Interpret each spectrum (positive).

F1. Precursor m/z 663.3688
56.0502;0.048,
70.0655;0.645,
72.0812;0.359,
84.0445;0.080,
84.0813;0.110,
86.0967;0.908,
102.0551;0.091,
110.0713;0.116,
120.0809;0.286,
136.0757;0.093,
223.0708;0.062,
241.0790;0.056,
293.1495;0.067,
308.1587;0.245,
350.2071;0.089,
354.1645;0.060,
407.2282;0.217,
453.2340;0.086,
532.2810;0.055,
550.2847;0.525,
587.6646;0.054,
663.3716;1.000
C30H52N6NaO9+; most likely C30H52N6O9 as [M+Na]+. No structure assigned. Another ion of the same compound would help confirm this. Estimated probability 0.75. Eluted at 228 s.
Peaks:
663.3716: C30H52N6NaO9+ (precursor)
550.2847: C24H41N5NaO8+ loss of C6H11NO
354.1645: C14H25N3NaO6+
350.2071: C18H28N3O4+
308.1587: C13H23N3NaO4+
136.0757: C8H10NO+
120.0809: C8H10N+
110.0713: C5H8N3+
102.0551: C4H8NO2+
86.0967: C5H12N+
84.0813: C5H10N+
84.0445: C4H6NO+
72.0812: C4H10N+
70.0655: C4H8N+
56.0502: C3H6N+

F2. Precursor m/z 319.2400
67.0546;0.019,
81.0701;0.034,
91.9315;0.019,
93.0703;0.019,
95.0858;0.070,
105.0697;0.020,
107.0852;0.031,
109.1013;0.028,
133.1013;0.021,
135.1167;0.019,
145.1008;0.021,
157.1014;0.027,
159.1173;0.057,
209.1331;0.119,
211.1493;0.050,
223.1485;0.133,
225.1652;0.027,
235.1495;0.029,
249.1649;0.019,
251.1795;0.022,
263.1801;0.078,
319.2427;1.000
Small ions: 159.1173 C12H15+, 157.1014 C12H13+, 145.1008 C11H13+, 135.1167 C10H15+, 133.1013 C10H13+, 109.1013 C8H13+, 107.0852 C8H11+, 105.0697 C8H9+, 95.0858 C7H11+, 93.0703 C7H9+, 81.0701 C6H9+, 67.0546 C5H7+. Eluted at 223 s.

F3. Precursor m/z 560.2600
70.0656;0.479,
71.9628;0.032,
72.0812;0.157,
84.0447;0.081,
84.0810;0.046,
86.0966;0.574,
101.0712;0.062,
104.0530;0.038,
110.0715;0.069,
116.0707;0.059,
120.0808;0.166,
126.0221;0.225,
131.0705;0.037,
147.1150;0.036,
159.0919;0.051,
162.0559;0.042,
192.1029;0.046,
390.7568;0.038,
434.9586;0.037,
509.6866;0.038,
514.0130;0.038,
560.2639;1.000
Small ions: 159.0919 C10H11N2+, 131.0705 C6H11O3+, 120.0808 C8H10N+, 116.0707 C5H10NO2+, 110.0715 C5H8N3+, 101.0712 C4H9N2O+, 86.0966 C5H12N+, 84.0810 C5H10N+, 84.0447 C4H6NO+, 72.0812 C4H10N+, 70.0656 C4H8N+. Possible markers: 120.0808 (phenylalanine immonium), 86.0966 (leucine or isoleucine immonium), 70.0656 (proline immonium). Eluted at 223 s.

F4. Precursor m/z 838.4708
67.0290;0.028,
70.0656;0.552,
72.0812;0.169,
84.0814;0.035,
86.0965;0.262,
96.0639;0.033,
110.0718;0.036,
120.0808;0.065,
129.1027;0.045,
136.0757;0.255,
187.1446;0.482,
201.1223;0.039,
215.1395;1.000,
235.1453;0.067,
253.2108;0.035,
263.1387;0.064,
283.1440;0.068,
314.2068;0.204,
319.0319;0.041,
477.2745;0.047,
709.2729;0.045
C43H64N7O10+; most likely C43H63N7O10 as [M+H]+. No structure assigned. Likely class: Carboxylic acids and derivatives. Estimated probability 0.73. Eluted at 226 s.
Peaks:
477.2745: C29H37N2O4+
319.0319: C12H7N4O7+
314.2068: C15H28N3O4+
283.1440: C17H19N2O2+
263.1387: C14H19N2O3+
235.1453: C13H19N2O2+
215.1395: C10H19N2O3+
187.1446: C9H19N2O2+
136.0757: C8H10NO+
129.1027: C6H13N2O+
120.0808: C8H10N+
86.0965: C5H12N+
72.0812: C4H10N+
70.0656: C4H8N+

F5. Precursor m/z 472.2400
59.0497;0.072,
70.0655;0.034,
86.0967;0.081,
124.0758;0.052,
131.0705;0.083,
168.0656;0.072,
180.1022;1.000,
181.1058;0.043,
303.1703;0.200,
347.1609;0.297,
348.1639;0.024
Ion formula probably C20H34N5O8+. This spectrum alone may not be enough to confirm it. Estimated probability 0.55. Eluted at 225 s.
Peaks:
347.1609: C18H23N2O5+ loss of C2H11N3O3
303.1703: C17H23N2O3+ loss of C3H11N3O5
180.1022: C10H14NO2+
168.0656: C8H10NO3+
131.0705: C6H11O3+
124.0758: C7H10NO+
86.0967: C5H12N+
59.0497: C3H7O+

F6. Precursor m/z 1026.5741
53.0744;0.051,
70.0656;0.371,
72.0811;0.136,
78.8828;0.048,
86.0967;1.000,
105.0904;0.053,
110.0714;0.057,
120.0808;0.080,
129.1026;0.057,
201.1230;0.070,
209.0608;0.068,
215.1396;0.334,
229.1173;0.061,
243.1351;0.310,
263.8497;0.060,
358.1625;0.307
Small ions: 129.1026 C6H13N2O+, 120.0808 C8H10N+, 110.0714 C5H8N3+, 105.0904 C5H13O2+, 86.0967 C5H12N+, 72.0811 C4H10N+, 70.0656 C4H8N+. Possible markers: 86.0967 (leucine or isoleucine immonium), 70.0656 (proline immonium). Eluted at 222 s.

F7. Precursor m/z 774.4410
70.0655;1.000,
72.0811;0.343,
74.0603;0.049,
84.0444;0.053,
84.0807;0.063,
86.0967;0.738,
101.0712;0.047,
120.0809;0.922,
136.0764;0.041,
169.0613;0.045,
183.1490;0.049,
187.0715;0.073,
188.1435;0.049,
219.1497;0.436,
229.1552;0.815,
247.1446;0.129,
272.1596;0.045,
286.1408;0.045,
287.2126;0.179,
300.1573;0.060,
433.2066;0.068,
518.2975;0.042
C38H60N7O10+; most likely C38H59N7O10 as [M+H]+. No structure assigned. Estimated probability 0.88. Eluted at 219 s.
Peaks:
433.2066: C20H33O10+
300.1573: C14H18N7O+
287.2126: C18H27N2O+
247.1446: C14H19N2O2+
229.1552: C11H21N2O3+
219.1497: C13H19N2O+
188.1435: C13H18N+
187.0715: C7H11N2O4+
183.1490: C10H19N2O+
169.0613: C7H9N2O3+
136.0764: C8H10NO+
120.0809: C8H10N+
101.0712: C4H9N2O+
86.0967: C5H12N+
84.0807: C5H10N+
84.0444: C4H6NO+
74.0603: C3H8NO+
72.0811: C4H10N+
70.0655: C4H8N+

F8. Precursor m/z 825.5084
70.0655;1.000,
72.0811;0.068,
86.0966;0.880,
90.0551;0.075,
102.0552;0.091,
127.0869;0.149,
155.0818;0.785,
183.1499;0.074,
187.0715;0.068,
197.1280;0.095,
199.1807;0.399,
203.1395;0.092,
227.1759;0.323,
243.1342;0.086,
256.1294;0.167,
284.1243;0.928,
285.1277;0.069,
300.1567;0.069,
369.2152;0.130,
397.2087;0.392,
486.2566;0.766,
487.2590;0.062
Ion formula probably C39H69N8O11+. Estimated probability 0.77. Eluted at 216 s.
Peaks:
486.2566: C21H36N5O8+
284.1243: C12H18N3O5+
256.1294: C11H18N3O4+
243.1342: C11H19N2O4+
227.1759: C12H23N2O2+
203.1395: C9H19N2O3+
199.1807: C11H23N2O+
197.1280: C10H17N2O2+
187.0715: C7H11N2O4+
183.1499: C10H19N2O+
155.0818: C7H11N2O2+
127.0869: C6H11N2O+
102.0552: C4H8NO2+
90.0551: C3H8NO2+
86.0966: C5H12N+
72.0811: C4H10N+
70.0655: C4H8N+

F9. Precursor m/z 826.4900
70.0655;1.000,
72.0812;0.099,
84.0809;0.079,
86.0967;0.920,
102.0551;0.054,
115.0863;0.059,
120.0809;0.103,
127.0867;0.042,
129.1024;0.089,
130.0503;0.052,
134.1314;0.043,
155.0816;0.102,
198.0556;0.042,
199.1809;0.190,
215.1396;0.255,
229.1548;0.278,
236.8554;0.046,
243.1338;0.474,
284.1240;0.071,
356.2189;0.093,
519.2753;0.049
Small ions: 155.0816 C7H11N2O2+, 130.0503 C5H8NO3+, 129.1024 C6H13N2O+, 120.0809 C8H10N+, 115.0863 C5H11N2O+, 102.0551 C4H8NO2+, 86.0967 C5H12N+, 84.0809 C5H10N+, 72.0812 C4H10N+, 70.0655 C4H8N+. Possible markers: 86.0967 (leucine or isoleucine immonium), 70.0655 (proline immonium). Eluted at 225 s.

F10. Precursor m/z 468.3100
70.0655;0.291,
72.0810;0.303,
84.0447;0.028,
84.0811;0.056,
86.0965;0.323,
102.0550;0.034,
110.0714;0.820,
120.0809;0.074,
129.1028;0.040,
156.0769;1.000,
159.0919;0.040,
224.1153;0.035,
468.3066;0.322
Small ions: 156.0769 C6H10N3O2+, 120.0809 C8H10N+, 110.0714 C5H8N3+, 86.0965 C5H12N+, 84.0811 C5H10N+, 72.0810 C4H10N+, 70.0655 C4H8N+. Possible markers: 110.0714 (histidine immonium), 86.0965 (leucine or isoleucine immonium), 70.0655 (proline immonium). Eluted at 215 s.

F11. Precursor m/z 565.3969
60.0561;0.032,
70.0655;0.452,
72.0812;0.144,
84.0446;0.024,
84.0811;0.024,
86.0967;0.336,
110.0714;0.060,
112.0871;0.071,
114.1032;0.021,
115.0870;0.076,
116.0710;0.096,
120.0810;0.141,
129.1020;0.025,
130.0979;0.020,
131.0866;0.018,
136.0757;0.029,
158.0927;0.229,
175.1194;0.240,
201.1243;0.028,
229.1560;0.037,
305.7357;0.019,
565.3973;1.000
Tentatively Arg-CA, CC(CCC(=O)NC(CCCNC(=N)N)C(=O)O)C1CCC2C3C(O)CC4CC(O)CCC4(C)C3CC(O)C12C or a related isomer (C30H52N4O6, [M+H]+). Estimated probability 0.64. Eluted at 217 s.
Peaks:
565.3973: C30H53N4O6+ (precursor)
201.1243: C9H17N2O3+
175.1194: C6H15N4O2+
158.0927: C6H12N3O2+
136.0757: C8H10NO+
130.0979: C5H12N3O+
129.1020: C6H13N2O+
120.0810: C8H10N+
116.0710: C5H10NO2+
115.0870: C5H11N2O+
114.1032: C5H12N3+
112.0871: C5H10N3+
110.0714: C5H8N3+
86.0967: C5H12N+
84.0811: C5H10N+
84.0446: C4H6NO+
72.0812: C4H10N+
70.0655: C4H8N+

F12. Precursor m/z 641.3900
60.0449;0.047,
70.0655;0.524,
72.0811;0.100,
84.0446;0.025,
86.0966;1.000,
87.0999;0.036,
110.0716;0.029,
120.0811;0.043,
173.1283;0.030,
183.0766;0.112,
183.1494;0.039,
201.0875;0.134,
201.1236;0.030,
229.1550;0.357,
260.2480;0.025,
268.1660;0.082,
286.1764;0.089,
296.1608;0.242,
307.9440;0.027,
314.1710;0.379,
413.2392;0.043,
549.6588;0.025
C30H53N6O9+; most likely C30H52N6O9 as [M+H]+. No structure assigned. Estimated probability 0.81. Eluted at 227 s.
Peaks:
413.2392: C19H33N4O6+
314.1710: C14H24N3O5+
296.1608: C14H22N3O4+
286.1764: C13H24N3O4+
268.1660: C13H22N3O3+
229.1550: C11H21N2O3+
201.0875: C8H13N2O4+
183.0766: C8H11N2O3+
120.0811: C8H10N+
86.0966: C5H12N+
72.0811: C4H10N+
70.0655: C4H8N+
60.0449: C2H6NO+

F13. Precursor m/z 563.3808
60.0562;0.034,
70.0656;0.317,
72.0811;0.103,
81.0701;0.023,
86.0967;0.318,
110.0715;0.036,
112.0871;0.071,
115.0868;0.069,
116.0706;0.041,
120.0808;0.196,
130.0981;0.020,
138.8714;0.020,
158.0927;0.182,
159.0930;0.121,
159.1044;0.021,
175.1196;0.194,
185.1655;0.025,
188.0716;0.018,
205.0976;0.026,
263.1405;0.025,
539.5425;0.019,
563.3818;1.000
Ion formula probably C30H51N4O6+. Estimated probability 0.69. Eluted at 225 s.
Peaks:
563.3818: C30H51N4O6+ (precursor)
205.0976: C11H13N2O2+
188.0716: C11H10NO2+
185.1655: C10H21N2O+
175.1196: C6H15N4O2+
158.0927: C6H12N3O2+
130.0981: C5H12N3O+
120.0808: C8H10N+
116.0706: C5H10NO2+
115.0868: C5H11N2O+
112.0871: C5H10N3+
110.0715: C5H8N3+
86.0967: C5H12N+
81.0701: C6H9+
72.0811: C4H10N+
70.0656: C4H8N+

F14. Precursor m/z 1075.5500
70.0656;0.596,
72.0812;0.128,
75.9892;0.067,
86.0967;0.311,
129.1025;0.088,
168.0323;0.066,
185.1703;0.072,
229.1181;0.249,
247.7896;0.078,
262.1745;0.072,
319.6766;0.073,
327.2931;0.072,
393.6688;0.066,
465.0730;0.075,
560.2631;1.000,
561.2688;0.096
Small ions: 129.1025 C6H13N2O+, 86.0967 C5H12N+, 72.0812 C4H10N+, 70.0656 C4H8N+. Possible markers: 86.0967 (leucine or isoleucine immonium), 70.0656 (proline immonium). Eluted at 223 s.

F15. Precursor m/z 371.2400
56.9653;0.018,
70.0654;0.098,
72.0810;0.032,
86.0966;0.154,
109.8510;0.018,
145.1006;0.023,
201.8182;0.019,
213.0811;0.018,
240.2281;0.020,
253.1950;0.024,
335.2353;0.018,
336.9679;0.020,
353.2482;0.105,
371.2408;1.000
Small ions: 86.0966 C5H12N+, 72.0810 C4H10N+, 70.0654 C4H8N+. Possible markers: 86.0966 (leucine or isoleucine immonium), 70.0654 (proline immonium). Eluted at 213 s.

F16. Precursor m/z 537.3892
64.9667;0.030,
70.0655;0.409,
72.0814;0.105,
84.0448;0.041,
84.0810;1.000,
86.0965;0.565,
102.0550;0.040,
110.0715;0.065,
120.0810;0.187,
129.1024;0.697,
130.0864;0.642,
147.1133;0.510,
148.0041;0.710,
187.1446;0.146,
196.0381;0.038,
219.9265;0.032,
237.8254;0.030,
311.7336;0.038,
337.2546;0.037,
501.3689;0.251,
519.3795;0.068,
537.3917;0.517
Likely Lys-CA, CC(CCC(=O)NC(CCCCN)C(=O)O)C1CCC2C3C(O)CC4CC(O)CCC4(C)C3CC(O)C12C or a close isomer (C30H52N2O6, [M+H]+). Estimated probability 0.78. Eluted at 217 s.
Peaks:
537.3917: C30H53N2O6+ (precursor)
519.3795: C30H51N2O5+ loss of H2O
501.3689: C30H49N2O4+ loss of 2 H2O
187.1446: C9H19N2O2+
147.1133: C6H15N2O2+
130.0864: C6H12NO2+
129.1024: C6H13N2O+
120.0810: C8H10N+
86.0965: C5H12N+
84.0810: C5H10N+
84.0448: C4H6NO+
72.0814: C4H10N+
70.0655: C4H8N+
Chance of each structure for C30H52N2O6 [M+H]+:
Lys-CA, CC(CCC(=O)NC(CCCCN)C(=O)O)C1CCC2C3C(O)CC4CC(O)CCC4(C)C3CC(O)C12C (0.30)
not listed (0.70)

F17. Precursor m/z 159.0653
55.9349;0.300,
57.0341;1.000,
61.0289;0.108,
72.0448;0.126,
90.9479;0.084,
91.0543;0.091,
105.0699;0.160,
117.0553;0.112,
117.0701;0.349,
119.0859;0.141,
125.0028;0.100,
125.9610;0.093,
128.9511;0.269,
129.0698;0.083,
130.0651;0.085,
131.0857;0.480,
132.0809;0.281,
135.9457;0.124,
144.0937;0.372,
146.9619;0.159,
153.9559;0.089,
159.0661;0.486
C7H11O4+; most likely C7H10O4 as [M+H]+. No structure assigned. Eluted at 220 s.

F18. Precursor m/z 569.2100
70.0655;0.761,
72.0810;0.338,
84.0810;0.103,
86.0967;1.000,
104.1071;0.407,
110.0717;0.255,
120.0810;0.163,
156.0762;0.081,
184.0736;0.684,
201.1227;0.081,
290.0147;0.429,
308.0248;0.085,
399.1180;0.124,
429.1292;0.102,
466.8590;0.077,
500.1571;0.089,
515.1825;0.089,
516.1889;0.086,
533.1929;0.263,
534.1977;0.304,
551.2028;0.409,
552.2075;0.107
Small ions: 156.0762 C6H10N3O2+, 120.0810 C8H10N+, 104.1071 C5H14NO+, 86.0967 C5H12N+, 84.0810 C5H10N+, 72.0810 C4H10N+, 70.0655 C4H8N+. Possible markers: 120.0810 (phenylalanine immonium), 104.1071 (choline), 70.0655 (proline immonium). Eluted at 222 s.

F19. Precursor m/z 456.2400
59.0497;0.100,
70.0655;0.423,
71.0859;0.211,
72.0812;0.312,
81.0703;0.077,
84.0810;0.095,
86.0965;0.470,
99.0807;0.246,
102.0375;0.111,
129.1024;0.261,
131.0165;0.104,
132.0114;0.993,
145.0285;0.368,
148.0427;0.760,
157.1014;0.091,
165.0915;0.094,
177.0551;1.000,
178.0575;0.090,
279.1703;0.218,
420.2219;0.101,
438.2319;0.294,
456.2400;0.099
C21H39NNaO6S+; most likely C21H39NO6S as [M+Na]+. No structure assigned. Another ion of the same compound would help confirm this. Estimated probability 0.83. Eluted at 227 s.
Peaks:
456.2400: C21H39NNaO6S+ (precursor)
177.0551: C10H9O3+
165.0915: C10H13O2+
157.1014: C12H13+
148.0427: C5H10NO2S+
132.0114: C4H6NO2S+
131.0165: C5H7O2S+
102.0375: C4H8NS+
99.0807: C6H11O+
86.0965: C5H12N+
84.0810: C5H10N+
81.0703: C6H9+
72.0812: C4H10N+
71.0859: C5H11+
70.0655: C4H8N+
59.0497: C3H7O+

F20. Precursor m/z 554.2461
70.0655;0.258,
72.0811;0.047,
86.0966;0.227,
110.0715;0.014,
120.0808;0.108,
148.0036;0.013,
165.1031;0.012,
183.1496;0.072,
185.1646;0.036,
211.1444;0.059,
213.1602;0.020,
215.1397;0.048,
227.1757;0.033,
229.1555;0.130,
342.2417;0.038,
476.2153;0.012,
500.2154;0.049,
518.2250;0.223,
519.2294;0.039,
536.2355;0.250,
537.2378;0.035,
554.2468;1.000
Neutral losses: H2O to 536.2355, 2 H2O to 518.2250, 3 H2O to 500.2154. Small ions: 120.0808 C8H10N+, 110.0715 C5H8N3+, 86.0966 C5H12N+, 72.0811 C4H10N+, 70.0655 C4H8N+. Possible markers: 120.0808 (phenylalanine immonium), 86.0966 (leucine or isoleucine immonium), 70.0655 (proline immonium). Candidate ion formulas, none certain: C24H36N5O10+, score 0.19. Eluted at 220 s.

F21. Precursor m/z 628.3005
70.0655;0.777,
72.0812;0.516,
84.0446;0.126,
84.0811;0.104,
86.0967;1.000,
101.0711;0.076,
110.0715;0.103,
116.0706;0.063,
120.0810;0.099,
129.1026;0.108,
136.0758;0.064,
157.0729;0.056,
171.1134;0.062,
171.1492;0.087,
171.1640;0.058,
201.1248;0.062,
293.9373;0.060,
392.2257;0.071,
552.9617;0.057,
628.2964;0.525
Small ions: 171.1492 C9H19N2O+, 171.1134 C8H15N2O2+, 136.0758 C8H10NO+, 129.1026 C6H13N2O+, 120.0810 C8H10N+, 116.0706 C5H10NO2+, 110.0715 C5H8N3+, 101.0711 C4H9N2O+, 86.0967 C5H12N+, 84.0811 C5H10N+, 84.0446 C4H6NO+, 72.0812 C4H10N+, 70.0655 C4H8N+. Possible markers: 86.0967 (leucine or isoleucine immonium), 70.0655 (proline immonium). Eluted at 218 s.

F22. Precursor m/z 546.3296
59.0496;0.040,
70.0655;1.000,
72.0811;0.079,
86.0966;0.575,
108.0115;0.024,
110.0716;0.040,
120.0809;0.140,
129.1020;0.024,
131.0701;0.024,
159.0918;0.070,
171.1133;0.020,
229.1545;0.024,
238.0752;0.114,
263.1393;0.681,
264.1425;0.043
Ion formula probably C28H44N5O6+. Estimated probability 0.89. Eluted at 218 s.
Peaks:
263.1393: C14H19N2O3+
159.0918: C10H11N2+
120.0809: C8H10N+
110.0716: C5H8N3+
86.0966: C5H12N+
72.0811: C4H10N+
70.0655: C4H8N+

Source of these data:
Source: Mus musculus
Acquired on: Q Exactive
Preparation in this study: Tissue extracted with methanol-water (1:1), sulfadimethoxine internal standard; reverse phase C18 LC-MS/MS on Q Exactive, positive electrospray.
This injection: material: jejunum; method: reverse phase C18, positive ESI, Q Exactive; extract: methanol-water (1:1)
Study: ABX 3D Mouse Plates 1-16
